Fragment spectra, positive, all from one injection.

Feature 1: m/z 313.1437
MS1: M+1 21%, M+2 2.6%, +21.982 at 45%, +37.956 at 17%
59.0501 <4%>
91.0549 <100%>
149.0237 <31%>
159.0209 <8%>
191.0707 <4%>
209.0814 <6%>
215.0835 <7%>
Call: Likely Benzyl butyl phthalate, CCCCOC(=O)c1ccccc1C(=O)OCc1ccccc1 or a close isomer (C19H20O4, [M+H]+). Likely class: Benzene and substituted derivatives. Estimated probability 0.83. Observed at 9.6 min. CE 27.5.
Ranked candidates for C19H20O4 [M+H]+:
Benzyl butyl phthalate, CCCCOC(=O)c1ccccc1C(=O)OCc1ccccc1 0.83
something else 0.17
Peak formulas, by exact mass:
59.0501 C3H7O+
91.0549 C7H7+
149.0237 C8H5O3+ (C11H16O lost)
191.0707 C11H11O3+ (C8H10O lost)
209.0814 C11H13O4+ (C8H8 lost)

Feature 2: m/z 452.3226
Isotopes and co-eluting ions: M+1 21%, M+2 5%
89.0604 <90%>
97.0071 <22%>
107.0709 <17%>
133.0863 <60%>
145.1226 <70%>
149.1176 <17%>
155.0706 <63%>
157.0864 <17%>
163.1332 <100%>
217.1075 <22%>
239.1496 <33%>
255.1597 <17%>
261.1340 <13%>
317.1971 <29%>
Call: [M+NH4]+ of C22H42O8, probably Bis[2-(2-butoxyethoxy)ethyl] hexandioate, CCCCOCCOCCOC(=O)CCCCC(=O)OCCOCCOCCCC. Estimated probability 0.71. Observed at 9.5 min. CE 27.5.
Ranked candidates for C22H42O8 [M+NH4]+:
Bis[2-(2-butoxyethoxy)ethyl] hexandioate, CCCCOCCOCCOC(=O)CCCCC(=O)OCCOCCOCCCC 0.71
something else 0.29
Peak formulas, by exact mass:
89.0604 C4H9O2+
107.0709 C4H11O3+
133.0863 C6H13O3+
145.1226 C8H17O2+ (*CCOCCOCCCC)
149.1176 C7H17O3+
155.0706 C8H11O3+
157.0864 C8H13O3+
163.1332 C8H19O3+ (*OCCOCCOCCCC)
217.1075 C10H17O5+
239.1496 C10H23O6+

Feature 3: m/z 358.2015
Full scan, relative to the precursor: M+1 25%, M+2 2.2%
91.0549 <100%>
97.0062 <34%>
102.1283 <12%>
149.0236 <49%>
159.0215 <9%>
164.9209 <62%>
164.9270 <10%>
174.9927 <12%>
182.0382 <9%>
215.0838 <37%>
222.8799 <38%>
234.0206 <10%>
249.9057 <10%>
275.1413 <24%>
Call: Best ion formula, uncertain: C21H28NO4+. The call may need more than this one scan. Much of the strong signal is not assigned to this ion. Observed at 9.5 min. CE 27.5.

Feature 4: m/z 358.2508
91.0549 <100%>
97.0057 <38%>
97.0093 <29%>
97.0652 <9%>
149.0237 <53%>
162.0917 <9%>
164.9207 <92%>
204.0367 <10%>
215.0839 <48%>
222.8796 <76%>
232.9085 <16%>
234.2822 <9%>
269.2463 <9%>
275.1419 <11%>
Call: Fragments with one fitting formula: 97.0652 C6H9O+, 91.0549 C7H7+. The spectrum may be mixed. Observed at 9.6 min. CE 27.5.

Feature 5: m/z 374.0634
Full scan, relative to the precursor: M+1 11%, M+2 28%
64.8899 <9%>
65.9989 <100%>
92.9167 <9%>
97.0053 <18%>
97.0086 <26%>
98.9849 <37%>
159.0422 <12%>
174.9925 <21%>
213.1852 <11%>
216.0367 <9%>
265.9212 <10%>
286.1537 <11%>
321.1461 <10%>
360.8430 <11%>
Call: Reads as inorganic or metal-containing ion. A better scan would help confirm this. Estimated probability 0.78. Observed at 9.6 min. CE 27.5.

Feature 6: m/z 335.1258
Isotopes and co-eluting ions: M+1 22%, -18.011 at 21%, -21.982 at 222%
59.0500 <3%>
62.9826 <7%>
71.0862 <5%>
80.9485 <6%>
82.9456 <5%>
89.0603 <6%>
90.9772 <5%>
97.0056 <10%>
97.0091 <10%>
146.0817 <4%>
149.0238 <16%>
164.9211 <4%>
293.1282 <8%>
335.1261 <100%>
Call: Composition C19H20NaO4+; not identified further. Another ion of the same compound would help confirm this. Observed at 9.6 min. CE 27.5.

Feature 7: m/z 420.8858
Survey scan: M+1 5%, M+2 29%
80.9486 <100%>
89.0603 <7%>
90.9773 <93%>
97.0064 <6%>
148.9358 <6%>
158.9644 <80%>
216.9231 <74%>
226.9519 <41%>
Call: Reads as inorganic or metal-containing ion. Estimated probability 0.80. Observed at 9.6 min. CE 27.5.

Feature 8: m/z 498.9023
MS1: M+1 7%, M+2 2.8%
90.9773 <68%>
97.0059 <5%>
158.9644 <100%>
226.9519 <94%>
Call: Likely salt cluster ion: C7H3O10F6Na6+. Estimated probability 0.96. Observed at 9.6 min. CE 27.5.

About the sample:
Species: Homo sapiens
Mass spectrometer: Thermo Q Exactive Orbitrap
Preparation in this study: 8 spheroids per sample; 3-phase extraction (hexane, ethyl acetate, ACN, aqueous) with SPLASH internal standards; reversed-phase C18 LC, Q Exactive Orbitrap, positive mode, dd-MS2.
Time: day 19
Method: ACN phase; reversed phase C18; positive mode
Material: Adipocyte spheroids
Treatment: adipogenic differentiation cocktail
Extract: ACN phase
Strain: TERT-hWA
Data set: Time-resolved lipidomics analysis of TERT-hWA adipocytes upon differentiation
